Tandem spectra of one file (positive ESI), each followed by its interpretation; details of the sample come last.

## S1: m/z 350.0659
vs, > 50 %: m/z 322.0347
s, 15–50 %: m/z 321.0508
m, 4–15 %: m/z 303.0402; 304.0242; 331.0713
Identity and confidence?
Mass differences fit C2H4 to 322.0347, C2H6O to 304.0242. RT 3969 s.

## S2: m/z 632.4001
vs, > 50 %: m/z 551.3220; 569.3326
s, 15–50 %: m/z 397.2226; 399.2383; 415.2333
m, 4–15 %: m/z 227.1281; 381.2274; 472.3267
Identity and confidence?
Ranked ion formulas (unconfirmed): C32H58NO11+ (score 0.29, explains 96%). RT 3981 s.

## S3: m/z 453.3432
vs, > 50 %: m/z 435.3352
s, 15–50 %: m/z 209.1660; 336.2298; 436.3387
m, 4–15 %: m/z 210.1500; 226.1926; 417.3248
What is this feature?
Tentatively O=C1CCCCC(=O)NCCCCCCNC(=O)CCCCC(=O)NCCCCCCN1 or a related isomer (C24H44N4O4, [M+H]+). Estimated probability 0.52. RT 3984 s.
Candidates for C24H44N4O4 [M+H]+, with the chance of each: O=C1CCCCC(=O)NCCCCCCNC(=O)CCCCC(=O)NCCCCCCN1, p=0.38; O=C1CCCCCNC(=O)CCCCCNC(=O)CCCCCNC(=O)CCCCCN1, p=0.08; something else, p=0.54
Peaks: 435.3352 C24H43N4O3+; 417.3248 C24H41N4O2+; 210.1500 C12H20NO2+; 209.1660 C12H21N2O+

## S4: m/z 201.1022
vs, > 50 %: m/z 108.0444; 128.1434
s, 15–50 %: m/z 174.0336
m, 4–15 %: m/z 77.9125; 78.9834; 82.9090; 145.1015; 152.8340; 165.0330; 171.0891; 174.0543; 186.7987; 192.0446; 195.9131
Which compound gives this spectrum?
Composition C12H13N2O+; not identified further. Much of the strong signal is not assigned to this ion. RT 3987 s.

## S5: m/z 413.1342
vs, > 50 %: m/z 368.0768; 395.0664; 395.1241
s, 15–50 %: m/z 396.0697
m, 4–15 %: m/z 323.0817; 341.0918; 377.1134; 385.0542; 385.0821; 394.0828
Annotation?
Mass differences fit H2O to 395.1241, 2 H2O to 377.1134, C2H7N to 368.0768. RT 3988 s.

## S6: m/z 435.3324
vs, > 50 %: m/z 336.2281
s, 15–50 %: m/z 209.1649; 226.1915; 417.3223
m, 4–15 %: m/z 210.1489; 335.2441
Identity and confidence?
Ion formula probably C24H43N4O3+. This ion alone may not settle the call. Estimated probability 0.52. RT 3999 s.
Peaks: 417.3223 C24H41N4O2+; 336.2281 C18H30N3O3+; 335.2441 C18H31N4O2+; 226.1915 C12H24N3O+; 210.1489 C12H20NO2+; 209.1649 C12H21N2O+

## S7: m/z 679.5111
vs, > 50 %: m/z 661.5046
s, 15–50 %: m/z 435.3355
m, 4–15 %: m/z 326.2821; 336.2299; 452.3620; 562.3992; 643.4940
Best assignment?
Tentatively O=C1CCCCC(=O)NCCCCCCNC(=O)CCCCC(=O)NCCCCCCNC(=O)CCCCC(=O)NCCCCCCN1 or a related isomer (C36H66N6O6, [M+H]+). Estimated probability 0.51. RT 4001 s.
Candidates for C36H66N6O6 [M+H]+, with the chance of each: O=C1CCCCC(=O)NCCCCCCNC(=O)CCCCC(=O)NCCCCCCNC(=O)CCCCC(=O)NCCCCCCN1, p=0.38; something else, p=0.62
Peaks: 661.5046 C36H65N6O5+; 643.4940 C36H63N6O4+; 452.3620 C24H46N5O3+; 435.3355 C24H43N4O3+

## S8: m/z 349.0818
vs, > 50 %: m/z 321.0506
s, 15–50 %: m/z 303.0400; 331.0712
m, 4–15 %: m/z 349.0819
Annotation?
Mass differences fit H2O to 331.0712, C2H4 to 321.0506, C2H6O to 303.0400. Ranked ion formulas (unconfirmed): C19H13N2O5+ (score 0.70, explains 79%); C17H18O6P+ (score 0.16, explains 75%). If right, neutral C19H12N2O5, [M+H]+. If C19H13N2O5+: fragment formulas: 331.0712 C19H11N2O4+, 321.0506 C17H9N2O5+. RT 4008 s.

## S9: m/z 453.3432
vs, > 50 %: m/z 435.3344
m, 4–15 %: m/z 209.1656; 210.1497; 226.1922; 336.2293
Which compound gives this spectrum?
Tentatively O=C1CCCCC(=O)NCCCCCCNC(=O)CCCCC(=O)NCCCCCCN1 or a related isomer (C24H44N4O4, [M+H]+). Estimated probability 0.52. RT 4012 s.
Candidates for C24H44N4O4 [M+H]+, with the chance of each: O=C1CCCCC(=O)NCCCCCCNC(=O)CCCCC(=O)NCCCCCCN1, p=0.38; O=C1CCCCCNC(=O)CCCCCNC(=O)CCCCCNC(=O)CCCCCN1, p=0.08; something else, p=0.54
Peaks: 435.3344 C24H43N4O3+; 336.2293 C18H30N3O3+; 226.1922 C12H24N3O+; 210.1497 C12H20NO2+; 209.1656 C12H21N2O+

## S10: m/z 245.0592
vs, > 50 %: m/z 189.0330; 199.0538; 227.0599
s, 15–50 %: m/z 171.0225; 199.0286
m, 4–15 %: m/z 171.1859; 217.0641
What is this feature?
Mass differences fit CO to 217.0641, CH2O2 to 199.0538. RT 4019 s.

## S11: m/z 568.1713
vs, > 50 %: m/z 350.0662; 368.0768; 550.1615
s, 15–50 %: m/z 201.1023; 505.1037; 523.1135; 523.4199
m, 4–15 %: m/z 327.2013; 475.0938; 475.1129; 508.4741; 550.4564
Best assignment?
Mass differences fit H2O to 550.1615, C2H7N to 523.1135. Ranked ion formulas (unconfirmed): C31H26N3O8+ (score 0.43, explains 70%); C26H31N3NaO8S+ (score 0.21, explains 78%). RT 4023 s.

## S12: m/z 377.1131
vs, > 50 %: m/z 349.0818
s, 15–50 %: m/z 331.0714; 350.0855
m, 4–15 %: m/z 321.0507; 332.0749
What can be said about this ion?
Mass differences fit C2H4 to 349.0818, C2H6O to 331.0714, C4H8 to 321.0507. Ranked ion formulas (unconfirmed): C21H17N2O5+ (score 0.27, explains 67%). RT 4024 s.

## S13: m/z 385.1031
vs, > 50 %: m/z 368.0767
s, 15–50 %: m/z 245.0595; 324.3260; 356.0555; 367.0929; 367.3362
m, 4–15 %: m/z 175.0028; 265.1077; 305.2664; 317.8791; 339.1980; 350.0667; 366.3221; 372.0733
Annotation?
Mass differences fit NH3 to 368.0767, H2O to 367.0929. RT 4025 s.

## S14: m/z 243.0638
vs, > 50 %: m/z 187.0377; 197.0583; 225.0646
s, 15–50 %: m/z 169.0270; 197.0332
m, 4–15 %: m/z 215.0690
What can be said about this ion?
Mass differences fit CO to 215.0690, CH2O2 to 197.0583. RT 4033 s.

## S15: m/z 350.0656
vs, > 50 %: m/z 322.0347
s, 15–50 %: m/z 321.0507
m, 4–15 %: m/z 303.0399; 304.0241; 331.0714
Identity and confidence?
Mass differences fit C2H4 to 322.0347, C2H6O to 304.0241. RT 4035 s.

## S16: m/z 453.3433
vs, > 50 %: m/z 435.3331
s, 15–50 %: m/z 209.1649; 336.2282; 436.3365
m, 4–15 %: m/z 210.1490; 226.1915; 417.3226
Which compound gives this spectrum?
Tentatively O=C1CCCCC(=O)NCCCCCCNC(=O)CCCCC(=O)NCCCCCCN1 or a related isomer (C24H44N4O4, [M+H]+). Estimated probability 0.52. RT 4048 s.
Candidates for C24H44N4O4 [M+H]+, with the chance of each: O=C1CCCCC(=O)NCCCCCCNC(=O)CCCCC(=O)NCCCCCCN1, p=0.38; O=C1CCCCCNC(=O)CCCCCNC(=O)CCCCCNC(=O)CCCCCN1, p=0.08; something else, p=0.54
Peaks: 435.3331 C24H43N4O3+; 417.3226 C24H41N4O2+; 336.2282 C18H30N3O3+; 226.1915 C12H24N3O+; 210.1490 C12H20NO2+; 209.1649 C12H21N2O+

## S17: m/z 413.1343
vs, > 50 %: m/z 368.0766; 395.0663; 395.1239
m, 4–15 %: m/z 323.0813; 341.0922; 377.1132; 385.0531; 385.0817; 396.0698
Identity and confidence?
Mass differences fit H2O to 395.1239, 2 H2O to 377.1132, C2H7N to 368.0766. RT 4062 s.

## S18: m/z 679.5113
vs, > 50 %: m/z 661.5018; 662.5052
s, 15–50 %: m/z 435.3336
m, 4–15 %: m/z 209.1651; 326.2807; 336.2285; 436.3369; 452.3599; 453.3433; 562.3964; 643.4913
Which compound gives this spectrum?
C36H67N6O6+; most likely C36H66N6O6 as [M+H]+. No structure assigned. Estimated probability 0.74. RT 4067 s.
Candidates for C36H66N6O6 [M+H]+, with the chance of each: O=C1CCCCC(=O)NCCCCCCNC(=O)CCCCC(=O)NCCCCCCNC(=O)CCCCC(=O)NCCCCCCN1, p=0.16; something else, p=0.84
Peaks: 662.5052 C36H66N6O5+•; 661.5018 C36H65N6O5+; 643.4913 C36H63N6O4+; 562.3964 C30H52N5O5+; 453.3433 C24H45N4O4+; 452.3599 C24H46N5O3+; 435.3336 C24H43N4O3+; 336.2285 C18H30N3O3+; 326.2807 C18H36N3O2+; 209.1651 C12H21N2O+

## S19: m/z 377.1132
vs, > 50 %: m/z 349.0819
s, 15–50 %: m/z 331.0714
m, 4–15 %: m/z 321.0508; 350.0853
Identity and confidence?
Mass differences fit C2H4 to 349.0819, C2H6O to 331.0714, C4H8 to 321.0508. Ranked ion formulas (unconfirmed): C21H17N2O5+ (score 0.42, explains 90%). RT 4069 s.

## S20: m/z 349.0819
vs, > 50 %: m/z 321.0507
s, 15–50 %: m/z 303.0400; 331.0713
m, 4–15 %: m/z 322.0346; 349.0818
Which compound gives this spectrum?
Mass differences fit H2O to 331.0713, C2H4 to 321.0507, C2H6O to 303.0400. Ranked ion formulas (unconfirmed): C19H13N2O5+ (score 0.71, explains 76%). If right, neutral C19H12N2O5, [M+H]+. If C19H13N2O5+: fragments: 331.0713 C19H11N2O4+, 321.0507 C17H9N2O5+. RT 4071 s.

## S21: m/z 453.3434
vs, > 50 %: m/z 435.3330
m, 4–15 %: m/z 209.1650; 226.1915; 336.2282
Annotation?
Tentatively O=C1CCCCC(=O)NCCCCCCNC(=O)CCCCC(=O)NCCCCCCN1 or a related isomer (C24H44N4O4, [M+H]+). Likely class: Lactams. Estimated probability 0.52. RT 4074 s.
Candidates for C24H44N4O4 [M+H]+, with the chance of each: O=C1CCCCC(=O)NCCCCCCNC(=O)CCCCC(=O)NCCCCCCN1, p=0.38; O=C1CCCCCNC(=O)CCCCCNC(=O)CCCCCNC(=O)CCCCCN1, p=0.08; something else, p=0.54
Peaks: 435.3330 C24H43N4O3+; 336.2282 C18H30N3O3+; 226.1915 C12H24N3O+; 209.1650 C12H21N2O+

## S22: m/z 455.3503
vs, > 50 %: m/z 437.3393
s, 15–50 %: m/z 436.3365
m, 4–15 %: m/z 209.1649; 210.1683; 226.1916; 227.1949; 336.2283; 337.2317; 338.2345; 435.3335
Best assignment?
Ion formula probably C24H45N4O4+. What was isolated is the M+2 isotope of that ion. RT 4107 s.

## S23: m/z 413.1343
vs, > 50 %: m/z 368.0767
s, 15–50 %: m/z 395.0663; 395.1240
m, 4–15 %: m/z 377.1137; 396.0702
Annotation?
Mass differences fit H2O to 395.1240, C2H7N to 368.0767. RT 4122 s.

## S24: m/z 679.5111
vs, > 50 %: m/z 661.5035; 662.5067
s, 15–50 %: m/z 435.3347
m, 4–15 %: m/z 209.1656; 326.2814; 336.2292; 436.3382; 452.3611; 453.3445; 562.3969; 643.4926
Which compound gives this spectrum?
C36H67N6O6+; most likely C36H66N6O6 as [M+H]+. No structure assigned. Estimated probability 0.74. RT 4127 s.
Candidates for C36H66N6O6 [M+H]+, with the chance of each: O=C1CCCCC(=O)NCCCCCCNC(=O)CCCCC(=O)NCCCCCCNC(=O)CCCCC(=O)NCCCCCCN1, p=0.16; something else, p=0.84
Peaks: 662.5067 C36H66N6O5+•; 661.5035 C36H65N6O5+; 643.4926 C36H63N6O4+; 562.3969 C30H52N5O5+; 453.3445 C24H45N4O4+; 452.3611 C24H46N5O3+; 435.3347 C24H43N4O3+; 336.2292 C18H30N3O3+; 326.2814 C18H36N3O2+; 209.1656 C12H21N2O+

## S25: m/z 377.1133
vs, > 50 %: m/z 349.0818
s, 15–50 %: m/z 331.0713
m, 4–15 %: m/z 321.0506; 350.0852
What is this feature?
Mass differences fit C2H4 to 349.0818, C2H6O to 331.0713, C4H8 to 321.0506. Ranked ion formulas (unconfirmed): C21H17N2O5+ (score 0.34, explains 77%); C19H22O6P+ (score 0.16, explains 77%). RT 4131 s.

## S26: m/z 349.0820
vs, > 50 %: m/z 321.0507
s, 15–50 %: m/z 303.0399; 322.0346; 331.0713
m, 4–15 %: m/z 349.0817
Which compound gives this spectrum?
Mass differences fit H2O to 331.0713, C2H4 to 321.0507, C2H6O to 303.0399. Ranked ion formulas (unconfirmed): C19H13N2O5+ (score 0.67, explains 73%). If right, neutral C19H12N2O5, [M+H]+. If C19H13N2O5+: assigned ions: 331.0713 C19H11N2O4+, 321.0507 C17H9N2O5+. RT 4132 s.

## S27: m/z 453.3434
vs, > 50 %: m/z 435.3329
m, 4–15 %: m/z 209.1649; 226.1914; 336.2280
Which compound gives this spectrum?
Tentatively O=C1CCCCC(=O)NCCCCCCNC(=O)CCCCC(=O)NCCCCCCN1 or a related isomer (C24H44N4O4, [M+H]+). Estimated probability 0.52. RT 4135 s.
Candidates for C24H44N4O4 [M+H]+, with the chance of each: O=C1CCCCC(=O)NCCCCCCNC(=O)CCCCC(=O)NCCCCCCN1, p=0.38; O=C1CCCCCNC(=O)CCCCCNC(=O)CCCCCNC(=O)CCCCCN1, p=0.08; something else, p=0.54
Peaks: 435.3329 C24H43N4O3+; 336.2280 C18H30N3O3+; 226.1914 C12H24N3O+; 209.1649 C12H21N2O+

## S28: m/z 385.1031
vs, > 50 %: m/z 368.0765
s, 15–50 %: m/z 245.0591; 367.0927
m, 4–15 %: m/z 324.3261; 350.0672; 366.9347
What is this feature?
Mass differences fit NH3 to 368.0765, H2O to 367.0927. Ranked ion formulas (unconfirmed): C19H17N2O7+ (score 0.68, explains 59%); C14H22N2NaO7S+ (score 0.17, explains 62%); C17H19ClN4NaO3+ (score 0.09, explains 62%). If right, neutral C19H16N2O7, [M+H]+. If C19H17N2O7+: fragments: 368.0765 C19H14NO7+, 367.0927 C19H15N2O6+, 350.0672 C19H12NO6+, 245.0591 C17H9O2+. RT 4147 s.

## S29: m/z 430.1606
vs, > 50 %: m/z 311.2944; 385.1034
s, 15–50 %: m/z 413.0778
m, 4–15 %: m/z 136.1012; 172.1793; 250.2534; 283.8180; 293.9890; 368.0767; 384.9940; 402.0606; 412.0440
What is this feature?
Ion formula probably C21H24N3O7+. Much of the strong signal is not assigned to this ion. RT 4153 s.

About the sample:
Source given for the study: environmental samples
Instrument: LTQ Orbitrap Velos Pro
Sample metadata: health: hydraulic fracturing unimpacted; setting: East Elk stream; treatment: DBNPA biocide; time: day 21; microcosm type: biotic; material: stream water
Dataset: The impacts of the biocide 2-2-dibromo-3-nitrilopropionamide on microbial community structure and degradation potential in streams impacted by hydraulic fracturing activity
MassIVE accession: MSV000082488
